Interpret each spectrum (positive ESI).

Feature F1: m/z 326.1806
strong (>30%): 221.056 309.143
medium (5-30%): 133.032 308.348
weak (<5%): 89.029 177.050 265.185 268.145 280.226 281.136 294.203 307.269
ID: The ion is C13H28NO8+. This scan alone may not settle the call. Retention time: 3.6 min.

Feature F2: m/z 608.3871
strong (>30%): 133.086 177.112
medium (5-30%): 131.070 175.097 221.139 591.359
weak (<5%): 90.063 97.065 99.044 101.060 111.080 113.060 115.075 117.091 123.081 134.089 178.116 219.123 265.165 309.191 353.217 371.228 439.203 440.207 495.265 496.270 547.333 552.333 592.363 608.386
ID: [M+NH4]+ of C26H54O14; best candidate, uncertain: HO-PEG13-OH, OCCOCCOCCOCCOCCOCCOCCOCCOCCOCCOCCOCCOCCO. Class: Organooxygen compounds. Retention time: 3.3 min.
Ranked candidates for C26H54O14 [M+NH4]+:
HO-PEG13-OH, OCCOCCOCCOCCOCCOCCOCCOCCOCCOCCOCCOCCOCCO (0.59)
none of these (0.41)
Fragment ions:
608.386 C26H58NO14+ (precursor)
591.359 C26H55O14+
221.139 C10H21O5+
177.112 C8H17O4+
175.097 C8H15O4+
133.086 C6H13O3+
131.070 C6H11O3+

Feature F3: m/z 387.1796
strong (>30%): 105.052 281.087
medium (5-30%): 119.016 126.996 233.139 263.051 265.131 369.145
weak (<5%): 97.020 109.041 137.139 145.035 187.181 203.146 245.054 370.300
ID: Ion formula probably C22H27O6+. This scan alone may not settle the call. Some main peaks are unassigned, so the spectrum may be mixed. Retention time: 3.4 min.

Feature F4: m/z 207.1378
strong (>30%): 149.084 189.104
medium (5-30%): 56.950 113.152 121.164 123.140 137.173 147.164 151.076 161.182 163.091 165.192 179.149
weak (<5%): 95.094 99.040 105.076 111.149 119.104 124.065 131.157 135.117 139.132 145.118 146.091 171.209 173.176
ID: The ion is C13H19O2+. This scan alone may not settle the call. Some main peaks are unassigned, so the spectrum may be mixed. Retention time: 3.6 min.

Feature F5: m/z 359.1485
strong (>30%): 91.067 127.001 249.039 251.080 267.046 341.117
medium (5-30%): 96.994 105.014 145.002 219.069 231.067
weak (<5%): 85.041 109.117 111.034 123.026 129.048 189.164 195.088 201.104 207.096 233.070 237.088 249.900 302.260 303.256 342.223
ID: Ion formula probably C20H23O6+. This scan alone may not settle the call. Some main peaks are unassigned, so the spectrum may be mixed. Retention time: 3.4 min.

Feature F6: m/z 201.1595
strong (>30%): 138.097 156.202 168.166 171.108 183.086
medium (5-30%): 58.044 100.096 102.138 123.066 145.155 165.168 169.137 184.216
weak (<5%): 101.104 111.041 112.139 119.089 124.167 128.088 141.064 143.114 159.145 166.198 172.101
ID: Ion formula probably C10H21N2O2+. Some main peaks are unassigned, so the spectrum may be mixed. Retention time: 3.4 min.

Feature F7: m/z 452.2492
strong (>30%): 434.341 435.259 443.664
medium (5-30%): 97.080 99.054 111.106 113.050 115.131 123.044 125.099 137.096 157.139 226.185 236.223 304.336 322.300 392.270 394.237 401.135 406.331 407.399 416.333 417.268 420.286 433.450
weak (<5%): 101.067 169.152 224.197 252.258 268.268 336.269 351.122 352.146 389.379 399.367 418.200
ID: Ion formula probably C20H38NO10+. This ion alone may not settle the call. Some main peaks are unassigned, so the spectrum may be mixed. Retention time: 3.2 min.

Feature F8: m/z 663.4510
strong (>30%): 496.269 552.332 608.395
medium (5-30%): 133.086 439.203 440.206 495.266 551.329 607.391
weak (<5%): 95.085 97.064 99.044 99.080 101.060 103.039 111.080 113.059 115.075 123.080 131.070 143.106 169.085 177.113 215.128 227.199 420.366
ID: The ion is C42H64O4P+. Retention time: 3.3 min.

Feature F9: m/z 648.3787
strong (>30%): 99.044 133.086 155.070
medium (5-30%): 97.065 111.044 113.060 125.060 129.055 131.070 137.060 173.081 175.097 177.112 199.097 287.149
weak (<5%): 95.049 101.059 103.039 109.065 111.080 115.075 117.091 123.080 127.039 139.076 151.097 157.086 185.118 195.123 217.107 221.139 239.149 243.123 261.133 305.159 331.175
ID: Ion C28H58NO15+, likely [M+NH4]+ of C28H54O15; structure open. Retention time: 3.5 min.
Fragment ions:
287.149 C14H23O6+
243.123 C12H19O5+
199.097 C10H15O4+
195.123 C8H19O5+
177.112 C8H17O4+
175.097 C8H15O4+
173.081 C8H13O4+
155.070 C8H11O3+
137.060 C8H9O2+
133.086 C6H13O3+
131.070 C6H11O3+
129.055 C6H9O3+
125.060 C7H9O2+
113.060 C6H9O2+
111.044 C6H7O2+
99.044 C5H7O2+
97.065 C6H9O+
95.049 C6H7O+

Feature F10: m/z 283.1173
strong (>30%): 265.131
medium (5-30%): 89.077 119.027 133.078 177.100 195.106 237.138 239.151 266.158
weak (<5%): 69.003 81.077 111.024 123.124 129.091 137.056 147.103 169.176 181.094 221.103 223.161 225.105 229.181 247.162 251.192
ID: Ion formula probably C14H19O6+. This scan alone may not settle the call. Some main peaks are unassigned, so the spectrum may be mixed. Retention time: 3.5 min.

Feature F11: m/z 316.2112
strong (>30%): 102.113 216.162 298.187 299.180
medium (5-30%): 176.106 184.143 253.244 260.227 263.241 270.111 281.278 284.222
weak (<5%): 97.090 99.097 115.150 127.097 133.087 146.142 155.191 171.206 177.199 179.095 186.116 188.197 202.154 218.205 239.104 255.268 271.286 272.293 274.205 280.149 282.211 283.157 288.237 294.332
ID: Ion formula probably C16H30NO5+. Some main peaks are unassigned, so the spectrum may be mixed. Retention time: 3.6 min.

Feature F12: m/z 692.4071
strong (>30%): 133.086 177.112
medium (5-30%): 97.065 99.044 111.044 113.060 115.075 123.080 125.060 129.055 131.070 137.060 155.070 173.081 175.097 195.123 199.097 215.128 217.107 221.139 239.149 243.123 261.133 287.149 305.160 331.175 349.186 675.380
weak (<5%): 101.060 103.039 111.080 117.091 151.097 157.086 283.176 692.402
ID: Ion formula probably C30H62NO16+. Retention time: 3.2 min.
Fragment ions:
692.402 C30H62NO16+ (precursor)
675.380 C30H59O16+
349.186 C16H29O8+
331.175 C16H27O7+
305.160 C14H25O7+
287.149 C14H23O6+
261.133 C12H21O6+
243.123 C12H19O5+
239.149 C10H23O6+
221.139 C10H21O5+
217.107 C10H17O5+
215.128 C11H19O4+
199.097 C10H15O4+
195.123 C8H19O5+
177.112 C8H17O4+
175.097 C8H15O4+
173.081 C8H13O4+
155.070 C8H11O3+
137.060 C8H9O2+
133.086 C6H13O3+
131.070 C6H11O3+
129.055 C6H9O3+
125.060 C7H9O2+
123.080 C8H11O+
115.075 C6H11O2+
113.060 C6H9O2+
111.044 C6H7O2+
103.039 C4H7O3+
99.044 C5H7O2+
97.065 C6H9O+

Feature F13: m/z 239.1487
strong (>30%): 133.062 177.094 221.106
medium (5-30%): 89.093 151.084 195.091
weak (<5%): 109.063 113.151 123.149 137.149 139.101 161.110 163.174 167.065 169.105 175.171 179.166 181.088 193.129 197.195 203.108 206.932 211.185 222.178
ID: The ion is C10H23O6+. This scan alone may not settle the call. Some main peaks are unassigned, so the spectrum may be mixed. Retention time: 3.4 min.

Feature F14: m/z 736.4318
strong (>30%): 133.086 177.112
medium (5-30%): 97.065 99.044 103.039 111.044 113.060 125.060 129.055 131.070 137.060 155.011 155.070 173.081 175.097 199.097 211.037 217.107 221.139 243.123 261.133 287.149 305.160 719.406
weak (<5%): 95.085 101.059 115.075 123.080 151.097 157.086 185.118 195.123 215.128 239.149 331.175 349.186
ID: Ion formula probably C32H66NO17+. Retention time: 3.3 min.
Fragment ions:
719.406 C32H63O17+
331.175 C16H27O7+
305.160 C14H25O7+
287.149 C14H23O6+
261.133 C12H21O6+
243.123 C12H19O5+
239.149 C10H23O6+
221.139 C10H21O5+
217.107 C10H17O5+
199.097 C10H15O4+
195.123 C8H19O5+
177.112 C8H17O4+
175.097 C8H15O4+
173.081 C8H13O4+
155.070 C8H11O3+
137.060 C8H9O2+
133.086 C6H13O3+
131.070 C6H11O3+
129.055 C6H9O3+
125.060 C7H9O2+
123.080 C8H11O+
115.075 C6H11O2+
113.060 C6H9O2+
111.044 C6H7O2+
103.039 C4H7O3+
101.059 C5H9O2+
99.044 C5H7O2+
97.065 C6H9O+

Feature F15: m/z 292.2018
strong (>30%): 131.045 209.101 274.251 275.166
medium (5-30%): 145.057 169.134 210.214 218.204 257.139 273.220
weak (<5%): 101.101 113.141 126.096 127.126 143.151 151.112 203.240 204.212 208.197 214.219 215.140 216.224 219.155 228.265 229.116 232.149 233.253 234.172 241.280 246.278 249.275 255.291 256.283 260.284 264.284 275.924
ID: The ion is C16H26N3O2+. This scan alone may not settle the call. Some main peaks are unassigned, so the spectrum may be mixed. Retention time: 3.5 min.

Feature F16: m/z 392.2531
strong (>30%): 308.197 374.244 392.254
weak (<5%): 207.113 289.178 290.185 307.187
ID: Ion formula probably C21H34N3O4+. This scan alone may not settle the call. Retention time: 3.5 min.
Fragment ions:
392.254 C21H34N3O4+ (precursor)
374.244 C21H32N3O3+
308.197 C16H26N3O3+

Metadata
Source: Homo sapiens
Acquired on: LTQ Orbitrap Velos
Sample: method: lipidomics, positive mode, HSS T3 column, LTQ Orbitrap Velos; treatment: icMERS-CoV infection; material: primary human microvascular endothelial cells; extract: MPLEx chloroform phase (lipids); time: 36 h
Title: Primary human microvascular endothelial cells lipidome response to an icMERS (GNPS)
